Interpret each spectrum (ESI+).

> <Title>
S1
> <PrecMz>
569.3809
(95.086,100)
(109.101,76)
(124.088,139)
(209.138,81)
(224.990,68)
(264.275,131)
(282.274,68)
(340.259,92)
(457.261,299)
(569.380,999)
Best ion formula, uncertain: C33H54NaO6+. Another ion of the same compound would help confirm this. RT = 9.9 min

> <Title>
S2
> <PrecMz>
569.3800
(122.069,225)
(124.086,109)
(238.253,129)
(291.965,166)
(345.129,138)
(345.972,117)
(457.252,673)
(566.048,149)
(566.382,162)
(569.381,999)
Best ion formula, uncertain: C33H54NaO6+. RT = 9.9 min

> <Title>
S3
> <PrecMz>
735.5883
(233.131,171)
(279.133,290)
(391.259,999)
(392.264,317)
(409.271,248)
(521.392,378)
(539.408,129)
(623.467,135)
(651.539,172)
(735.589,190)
Best ion formula, uncertain: C43H79N2O7+. RT = 9.8 min.
Fragment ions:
m/z 735.589 C43H79N2O7+ precursor
m/z 623.467 C35H63N2O7+
m/z 539.408 C30H55N2O6+
m/z 521.392 C30H53N2O5+
m/z 409.271 C22H37N2O5+
m/z 391.259 C22H35N2O4+
m/z 279.133 C14H19N2O4+
m/z 233.131 C18H17+

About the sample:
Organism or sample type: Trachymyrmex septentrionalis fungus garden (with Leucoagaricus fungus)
Instrument: maXis
Study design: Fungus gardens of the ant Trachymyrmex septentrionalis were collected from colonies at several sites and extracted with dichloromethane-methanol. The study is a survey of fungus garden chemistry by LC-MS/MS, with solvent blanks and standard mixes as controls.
Health: healthy
Setting: Georgia (colony collection site)
Material: fungus garden
Latitude and longitude as deposited: 33.08 N, 81.77 W
Extract: dichloromethane-methanol 2:1
Method: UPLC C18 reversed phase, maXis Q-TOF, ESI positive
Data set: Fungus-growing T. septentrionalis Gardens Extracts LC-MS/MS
Tags: Trachymyrmex septentrionalis
